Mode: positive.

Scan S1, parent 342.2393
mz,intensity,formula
229.154,100,C11H21N2O3+
183.148,36,C10H19N2O+
86.092,25,
230.158,24,
70.068,9,
339.221,7,
190.069,6,
235.127,6,
195.067,6,
209.105,5,
127.972,5,
263.166,5,C16H23O3+
253.090,5,
182.071,4,
146.024,4,
243.131,4,
274.083,4,
221.093,4,
Result: Tentatively diprotin A, CCC(C)C(N)C(=O)N1CCCC1C(=O)NC(C(=O)O)C(C)CC or a related isomer (C17H31N3O4, [M+H]+). Retention 2.4 min.
Structure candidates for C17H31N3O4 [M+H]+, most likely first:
diprotin A, CCC(C)C(N)C(=O)N1CCCC1C(=O)NC(C(=O)O)C(C)CC 22%
Leu-Pro-Ile, CCC(C)C(NC(=O)C1CCCN1C(=O)C(N)CC(C)C)C(=O)O 3%
Ile-Pro-Leu, CCC(C)C(N)C(=O)N1CCCC1C(=O)NC(CC(C)C)C(=O)O 3%
none of these 72%

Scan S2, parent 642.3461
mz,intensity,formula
472.236,100,
226.119,72,C10H16N3O3+
355.160,44,
198.126,27,C14H16N+
356.157,20,
227.116,15,
455.211,14,
473.228,14,
357.185,10,
396.227,10,
199.129,10,
286.115,9,
229.125,9,
474.242,9,
143.117,8,C7H15N2O+
358.178,7,
454.226,7,
86.094,7,
Result: Likely formula C28H47N7O10 ([M+H]+, ion C28H48N7O10+). A better scan would help confirm this. Retention 2.4 min.

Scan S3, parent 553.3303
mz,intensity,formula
229.153,100,C11H21N2O3+
244.126,32,C5H18N5O6+
212.102,31,C9H14N3O3+
325.186,26,
440.251,21,
230.129,21,C13H16N3O+
183.146,19,
309.147,18,C15H21N2O5+
167.079,14,
343.195,14,
199.175,13,
553.337,12,C26H45N6O7+ (precursor)
211.144,12,C11H19N2O2+
213.119,11,C5H17N4O5+
147.079,11,
155.112,11,
385.174,10,C16H25N4O7+
195.074,9,
Result: Likely formula C26H44N6O7 ([M+H]+, ion C26H45N6O7+). A better scan would help confirm this. Retention 2.4 min.
Structure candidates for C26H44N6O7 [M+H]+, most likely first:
CC(C)CC(N)C(=O)N1CCCC1C(=O)NC(C(=O)N1CCCC1C(=O)NC(CCC(N)=O)C(=O)O)C(C)C 43%
CCC(C)C(N)C(=O)N1CCCC1C(=O)NC(C(=O)N1CCCC1C(=O)NC(CCC(N)=O)C(=O)O)C(C)C (in silico) 6%
none of these 51%

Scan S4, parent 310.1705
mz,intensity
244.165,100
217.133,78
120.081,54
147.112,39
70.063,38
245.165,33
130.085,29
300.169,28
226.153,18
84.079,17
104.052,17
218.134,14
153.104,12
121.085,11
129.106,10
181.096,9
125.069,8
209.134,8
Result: Tentative composition C19H21FN3+. A better scan would help confirm this. Much of the strong signal is not assigned to this ion. Retention 2.4 min.

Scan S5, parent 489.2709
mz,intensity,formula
233.126,100,
211.143,100,C11H19N2O2+
261.123,54,C14H17N2O3+
183.148,54,C10H19N2O+
136.076,47,C8H10NO+
279.138,32,C19H19O2+
374.206,14,C20H28N3O4+
376.188,14,
116.070,14,C5H10NO2+
70.064,13,C4H8N+
234.129,11,
245.131,9,
212.148,8,
86.097,7,C5H12N+
263.137,7,
217.136,6,C13H17N2O+
244.132,5,C15H18NO2+
117.075,5,
Result: Likely formula C25H36N4O6 ([M+H]+, ion C25H37N4O6+). A better scan would help confirm this. Retention 2.5 min.
Structure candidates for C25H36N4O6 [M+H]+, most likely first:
CC(C)CC(N)C(=O)N1CCCC1C(=O)NC(Cc1ccc(O)cc1)C(=O)N1CCCC1C(=O)O 24%
CCC(C)C(N)C(=O)N1CCCC1C(=O)NC(Cc1ccc(O)cc1)C(=O)N1CCCC1C(=O)O (in silico) 4%
none of these 72%

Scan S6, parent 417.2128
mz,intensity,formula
155.080,100,C7H11N2O2+
127.088,58,C6H11N2O+
274.154,19,C15H20N3O2+
120.078,11,C3H10N3O2+
156.080,8,C11H10N+
217.135,8,C13H17N2O+
245.122,7,C9H17N4O4+
116.070,7,C5H10NO2+
244.142,6,
302.152,6,C16H20N3O3+
128.090,6,
263.143,6,C19H19O+
353.132,6,
148.088,6,
168.131,6,
265.103,5,
238.049,5,
86.092,5,
Result: Tentative composition C21H29N4O5+. Retention 2.5 min.
Structure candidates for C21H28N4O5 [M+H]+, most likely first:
NC(Cc1ccccc1)C(=O)N1CCCC1C(=O)NCC(=O)N1CCCC1C(=O)O 9%
NCC(=O)N1CCCC1C(=O)NC(Cc1ccccc1)C(=O)N1CCCC1C(=O)O (in silico) 6%
CC=C(NC(=O)C(C)N)C(=O)NC(Cc1ccccc1)C(=O)N1CCCC1C(=O)O (in silico) 3%
none of these 82%

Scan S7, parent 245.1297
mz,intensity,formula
154.073,100,
120.080,43,C8H10N+
153.070,20,C12H9+
245.129,16,C14H17N2O2+ (precursor)
172.110,16,
103.052,15,C8H7+
98.060,14,C5H8NO+
137.066,10,
217.134,10,C13H17N2O+
155.076,9,
105.045,8,C6H5N2+
91.058,8,
189.139,6,C12H17N2+
173.110,6,
153.173,6,
165.068,5,C13H9+
117.054,4,
121.084,4,
Result: Likely cyclo(L-Phe-D-Pro), O=C1NC(Cc2ccccc2)C(=O)N2CCCC12 or a close isomer (C14H16N2O2, [M+H]+). Retention 2.5 min.
Structure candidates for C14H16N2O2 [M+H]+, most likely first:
cyclo(L-Phe-D-Pro), O=C1NC(Cc2ccccc2)C(=O)N2CCCC12 81%
none of these 19%

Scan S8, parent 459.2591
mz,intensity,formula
263.139,100,C14H19N2O3+
360.193,52,C19H26N3O4+
169.133,28,C9H17N2O+
264.141,22,
197.129,14,C10H17N2O2+
195.119,8,C15H15+
361.197,7,
70.066,6,C4H8N+
348.190,6,C18H26N3O4+
126.054,5,C6H8NO2+
98.056,4,
245.122,4,
170.137,4,
153.133,3,
215.097,3,
102.052,3,
143.097,3,
120.080,3,
Result: Tentative composition C24H35N4O5+. A better scan would help confirm this. Retention 2.5 min.
Structure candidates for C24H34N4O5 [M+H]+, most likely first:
CC(C)C(N)C(=O)N1CCCC1C(=O)N1CCCC1C(=O)NC(Cc1ccccc1)C(=O)O (in silico) 8%
CC(C)C(NC(=O)C1CCCN1)C(=O)N1CCCC1C(=O)NC(Cc1ccccc1)C(=O)O (in silico) 3%
CC(C)C(N)C(=O)N1CCCC1C(=O)NC(Cc1ccccc1)C(=O)N1CCCC1C(=O)O (in silico) 3%
none of these 86%

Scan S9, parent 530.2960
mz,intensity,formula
229.154,100,C11H21N2O3+
127.082,20,
284.138,19,
286.173,17,
230.161,14,C9H20N5O2+
155.081,13,C7H11N2O2+
70.065,11,C4H8N+
274.157,9,
212.111,9,
231.157,9,
244.127,9,
448.222,9,
466.226,8,
472.080,8,
383.222,7,
183.151,7,C10H19N2O+
218.137,7,
166.047,7,C3H8N3O5+
Result: Tentatively CCC(C)C(NC(=O)C1CCCN1C(=O)CNC(=O)C1CCCN1C(=O)C(N)Cc1ccccc1)C(=O)O or a related isomer (C27H39N5O6, [M+H]+). Likely class: Polypeptides. A better scan would help confirm this. Retention 2.6 min.
Structure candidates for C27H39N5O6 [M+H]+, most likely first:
CCC(C)C(NC(=O)C1CCCN1C(=O)CNC(=O)C1CCCN1C(=O)C(N)Cc1ccccc1)C(=O)O 29%
CC(C)CC(NC(=O)C1CCCN1C(=O)CNC(=O)C1CCCN1C(=O)C(N)Cc1ccccc1)C(=O)O (in silico) 7%
CCC(C)C(NC(=O)C1CCCN1C(=O)C(Cc1ccccc1)NC(=O)C1CCCN1C(=O)CN)C(=O)O 3%
none of these 61%

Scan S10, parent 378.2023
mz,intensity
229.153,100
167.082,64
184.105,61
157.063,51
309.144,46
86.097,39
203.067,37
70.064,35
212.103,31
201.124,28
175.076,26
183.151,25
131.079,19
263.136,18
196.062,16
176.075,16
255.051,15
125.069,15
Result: Reads as magnesium adduct ion (MgC18H30N2O5+). Retention 2.6 min.

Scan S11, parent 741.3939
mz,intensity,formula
512.284,100,
230.112,96,
337.221,96,
484.288,49,
741.395,40,C36H53N8O9+ (precursor)
155.083,37,C7H11N2O2+
513.291,35,
594.335,30,
485.292,29,
217.133,29,C13H17N2O+
338.221,28,
365.214,27,
229.155,26,C11H21N2O3+
183.149,24,C10H19N2O+
724.361,23,C36H50N7O9+
252.134,22,C12H18N3O3+
268.160,21,C8H22N5O5+
245.124,20,
Result: Tentatively CCC(C)C(NC(=O)C1CCCN1C(=O)CNC(=O)C1CCCN1C(=O)C(N)Cc1ccccc1)C(=O)N1CCCC1C(=O)NC(CC(N)=O)C(=O)O or a related isomer (C36H52N8O9, [M+H]+). Retention 2.6 min.
Structure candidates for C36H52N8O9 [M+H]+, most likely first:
CCC(C)C(NC(=O)C1CCCN1C(=O)CNC(=O)C1CCCN1C(=O)C(N)Cc1ccccc1)C(=O)N1CCCC1C(=O)NC(CC(N)=O)C(=O)O 51%
CC(C)CC(NC(=O)C1CCCN1C(=O)CNC(=O)C1CCCN1C(=O)C(N)Cc1ccccc1)C(=O)N1CCCC1C(=O)NC(CC(N)=O)C(=O)O (in silico) 3%
none of these 46%

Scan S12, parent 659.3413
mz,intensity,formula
344.179,100,
227.104,46,
229.118,28,
345.180,21,
169.095,20,
491.244,12,
141.102,12,C7H13N2O+
199.105,11,C4H15N4O5+
217.134,10,C13H17N2O+
247.129,8,
659.338,8,C32H47N6O9+ (precursor)
316.164,7,
374.162,7,C20H24NO6+
120.080,6,C8H10N+
211.135,6,
228.105,5,
326.172,5,
363.302,5,
Result: Tentative composition C32H47N6O9+. Retention 2.7 min.
Structure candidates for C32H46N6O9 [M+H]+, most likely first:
CC(NC(=O)C1CCCN1)C(=O)NC(Cc1ccccc1)C(=O)N1CCCC1C(=O)NC(CCCCNC(=O)CCC(=O)O)C(=O)O (in silico) 11%
CC(NC(=O)C(N)C(C)C)C(=O)N1CCCC1C(=O)NC(Cc1ccccc1)C(=O)N1CCCC1C(=O)NC(CCC(=O)O)C(=O)O 4%
none of these 85%

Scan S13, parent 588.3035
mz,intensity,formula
344.181,100,
199.104,59,C4H15N4O5+
227.101,48,C10H15N2O4+
345.183,43,
245.132,41,C19H17+
217.133,37,C13H17N2O+
228.114,14,C13H14N3O+
213.089,14,
229.126,13,
326.181,13,
263.145,10,C19H19O+
459.206,9,
145.056,9,
233.118,9,C14H17O3+
274.094,9,
215.134,8,
230.114,8,C9H16N3O4+
346.172,8,C13H24N5O6+
Result: Likely formula C29H41N5O8 ([M+H]+, ion C29H42N5O8+). A better scan would help confirm this. Retention 2.7 min.

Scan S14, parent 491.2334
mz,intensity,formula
217.130,100,C8H17N4O3+
245.128,79,C14H17N2O2+
201.102,74,C12H13N2O+
376.165,50,
104.053,36,C4H10NS+
229.109,34,
120.078,29,
360.190,29,C19H26N3O4+
263.141,22,
246.132,21,
377.174,19,
328.167,14,
361.197,14,
181.094,14,C4H13N4O4+
264.150,14,C17H18N3+
153.110,13,
402.005,12,
358.145,11,
Result: Tentative composition C24H35N4O5S+. Retention 2.8 min.
Structure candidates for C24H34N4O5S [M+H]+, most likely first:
CSCCC(N)C(=O)N1CCCC1C(=O)NC(Cc1ccccc1)C(=O)N1CCCC1C(=O)O (in silico) 11%
none of these 89%

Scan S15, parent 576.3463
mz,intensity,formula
211.141,100,C6H19N4O4+
251.152,87,
223.155,66,
183.150,36,C10H19N2O+
326.208,26,
110.071,26,C5H8N3+
229.152,25,C11H21N2O3+
252.155,20,
184.149,19,
296.230,16,
130.087,15,C6H12NO2+
376.220,14,
147.987,12,C3H2NO6+
348.190,12,
245.123,11,
117.068,11,
178.144,11,C8H20NO3+
185.085,11,
Result: Tentative composition C28H46N7O6+. Retention 2.8 min.
Structure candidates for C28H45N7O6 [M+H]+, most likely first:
CC(C)CC(NC(=O)C1CCCN1C(=O)C(CC(C)C)NC(=O)C(N)Cc1cnc[nH]1)C(=O)N1CCCC1C(=O)O 17%
CC(C)CC(N)C(=O)NC(Cc1cnc[nH]1)C(=O)N1CCCC1C(=O)NC(CC(C)C)C(=O)N1CCCC1C(=O)O (in silico) 8%
none of these 75%

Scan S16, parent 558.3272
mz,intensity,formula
360.192,100,C19H26N3O4+
263.138,82,C14H19N2O3+
361.192,28,
217.130,18,C8H17N4O3+
199.150,18,C15H19+
362.197,17,
70.065,12,C4H8N+
265.145,10,
244.126,9,C5H18N5O6+
264.145,7,
129.100,7,
261.138,6,C18H17N2+
326.200,6,
273.145,6,C12H21N2O5+
171.145,6,
330.184,6,C18H24N3O3+
136.079,5,
167.119,5,C9H15N2O+
Result: Tentatively CC(C)C(N)C(=O)NC(C(=O)N1CCCC1C(=O)N1CCCC1C(=O)NC(Cc1ccccc1)C(=O)O)C(C)C or a related isomer (C29H43N5O6, [M+H]+). A better scan would help confirm this. Retention 2.8 min.
Structure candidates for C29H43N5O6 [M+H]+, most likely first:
CC(C)C(N)C(=O)NC(C(=O)N1CCCC1C(=O)N1CCCC1C(=O)NC(Cc1ccccc1)C(=O)O)C(C)C 68%
none of these 32%

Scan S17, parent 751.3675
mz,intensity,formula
263.139,100,C14H19N2O3+
489.234,89,
261.122,71,
326.172,67,
169.135,58,C9H17N2O+
136.074,49,
233.127,37,C13H17N2O2+
264.137,29,
166.091,27,
230.109,22,
461.231,22,
588.288,19,
116.068,19,
360.190,18,
490.233,18,
589.297,16,
213.120,16,C5H17N4O5+
290.727,15,
Result: Tentative composition C38H51N6O10+. Retention 2.8 min.
Structure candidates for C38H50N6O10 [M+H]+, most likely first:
CC(C)C(NC(=O)C(N)Cc1ccc(O)cc1)C(=O)N1CCCC1C(=O)NC(CCC(=O)O)C(=O)N1CCCC1C(=O)NC(Cc1ccccc1)C(=O)O 14%
beta-Casomorphin (1-6), CC(C)C(NC(=O)C(Cc1ccccc1)NC(=O)C1CCCN1C(=O)C(N)Cc1ccc(O)cc1)C(=O)NC(CCC(=O)O)C(=O)N1CCCC1C(=O)O 8%
CC(C)C(NC(=O)C1CCCN1C(=O)C(N)Cc1ccc(O)cc1)C(=O)NC(CCC(=O)O)C(=O)N1CCCC1C(=O)NC(Cc1ccccc1)C(=O)O 5%
none of these 73%

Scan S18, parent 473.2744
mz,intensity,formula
229.155,100,C11H21N2O3+
217.132,42,C13H17N2O+
247.050,22,
248.046,15,
230.152,13,
263.141,9,
245.123,8,C9H17N4O4+
430.930,8,
168.098,7,C4H14N3O4+
258.217,7,C13H28N3O2+
246.090,6,
297.120,6,
363.266,6,C21H35N2O3+
151.098,6,
70.065,6,C4H8N+
155.080,6,C7H11N2O2+
241.068,6,
359.340,6,
Result: Likely formula C25H36N4O5 ([M+H]+, ion C25H37N4O5+). Likely class: Polypeptides. A better scan would help confirm this. Retention 2.9 min.
Structure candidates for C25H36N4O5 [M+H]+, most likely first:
CCC(C)C(NC(=O)C1CCCN1C(=O)C(Cc1ccccc1)NC(=O)C1CCCN1)C(=O)O (in silico) 15%
CC(C)CC(NC(=O)C1CCCN1C(=O)C(Cc1ccccc1)NC(=O)C1CCCN1)C(=O)O (in silico) 3%
none of these 82%

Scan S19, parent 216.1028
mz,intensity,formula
198.091,100,C13H12NO+
172.076,35,C11H10NO+
183.067,33,
159.068,33,
184.074,24,C12H10NO+
162.057,23,
199.088,13,
200.093,11,
170.062,11,C11H8NO+
186.090,10,C12H12NO+
182.097,9,
155.072,9,
154.066,7,C11H8N+
171.068,7,
197.075,7,
105.042,6,
163.061,6,
168.082,6,C12H10N+
Result: Likely formula C13H13NO2 ([M+H]+, ion C13H14NO2+). Retention 2.9 min.

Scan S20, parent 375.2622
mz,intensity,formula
158.118,100,C8H16NO2+
83.050,19,C5H7O+
337.100,11,
181.083,10,
98.093,10,
103.053,10,C8H7+
114.087,9,
174.149,9,C9H20NO2+
84.076,9,
159.099,9,
199.085,9,C12H11N2O+
364.177,9,
373.222,9,
72.077,8,
115.070,8,
202.127,8,
288.060,8,
354.187,8,
Result: Tentative composition C22H35N2O3+. Retention 2.9 min.

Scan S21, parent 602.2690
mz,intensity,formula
217.134,100,C13H17N2O+
245.128,60,C14H17N2O2+
340.133,55,
167.082,37,C8H11N2O2+
70.062,17,
263.143,14,
257.095,13,
116.066,12,
312.135,12,
341.136,12,
413.161,12,
136.079,12,C5H14NOS+
305.139,11,
212.097,10,
289.131,10,
284.189,10,
572.795,10,
249.160,9,
Result: Likely formula C29H39N5O7S ([M+H]+, ion C29H40N5O7S+). A better scan would help confirm this. Retention 3.0 min.
Structure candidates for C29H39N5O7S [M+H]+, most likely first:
CSCCC(NC(=O)C1CCC(=O)N1)C(=O)N1CCCC1C(=O)NC(Cc1ccccc1)C(=O)N1CCCC1C(=O)O (in silico) 18%
none of these 82%

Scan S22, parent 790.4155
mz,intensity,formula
383.229,100,
229.153,60,C11H21N2O3+
286.174,26,
384.235,24,
790.411,24,C41H56N7O9+ (precursor)
261.123,18,C14H17N2O3+
233.125,17,C8H17N4O4+
408.195,16,
530.296,15,
245.124,12,C9H17N4O4+
217.133,11,C13H17N2O+
155.081,10,C7H11N2O2+
120.079,8,C8H10N+
562.255,8,
230.155,7,
136.075,6,C8H10NO+
627.347,6,
390.184,5,
Result: Tentatively CCC(C)C(NC(=O)C1CCCN1C(=O)CNC(=O)C1CCCN1C(=O)C(Cc1ccccc1)NC(=O)C1CCCN1C(=O)C(N)Cc1ccc(O)cc1)C(=O)O or a related isomer (C41H55N7O9, [M+H]+). Retention 3.0 min.
Structure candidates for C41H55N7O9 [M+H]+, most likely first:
CCC(C)C(NC(=O)C1CCCN1C(=O)CNC(=O)C1CCCN1C(=O)C(Cc1ccccc1)NC(=O)C1CCCN1C(=O)C(N)Cc1ccc(O)cc1)C(=O)O 68%
none of these 32%

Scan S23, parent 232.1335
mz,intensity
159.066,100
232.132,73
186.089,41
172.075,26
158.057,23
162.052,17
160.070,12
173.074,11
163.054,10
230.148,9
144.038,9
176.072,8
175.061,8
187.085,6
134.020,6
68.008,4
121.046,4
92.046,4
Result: Composition C14H18NO2+; not identified further. A better scan would help confirm this. Much of the strong signal is not assigned to this ion. Retention 3.4 min.

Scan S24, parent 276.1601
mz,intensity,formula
175.061,100,
258.147,62,C16H20NO2+
159.067,43,
198.090,25,C13H12NO+
174.050,23,
276.158,23,C16H22NO3+ (precursor)
274.180,21,
186.057,17,
259.151,17,
188.075,16,
199.093,12,
200.079,11,
233.098,11,
214.032,10,
184.074,10,
160.072,9,
191.046,9,
145.048,9,
Result: Tentative composition C16H22NO3+. Retention 3.4 min.

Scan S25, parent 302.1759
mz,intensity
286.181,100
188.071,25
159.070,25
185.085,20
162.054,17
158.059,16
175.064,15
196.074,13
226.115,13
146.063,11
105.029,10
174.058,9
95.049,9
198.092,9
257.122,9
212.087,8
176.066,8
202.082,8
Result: Composition C18H24NO3+; not identified further. Retention 3.8 min.

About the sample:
Organism: Pseudomonas aeruginosa
MS platform: microTOF LC
Study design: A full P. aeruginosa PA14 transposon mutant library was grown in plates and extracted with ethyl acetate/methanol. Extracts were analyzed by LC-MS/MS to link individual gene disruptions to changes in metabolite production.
Extract: ethyl acetate/methanol
Genotype: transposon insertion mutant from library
Strain: PA14
Study: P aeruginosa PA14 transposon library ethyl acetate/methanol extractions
Tags: proteomics
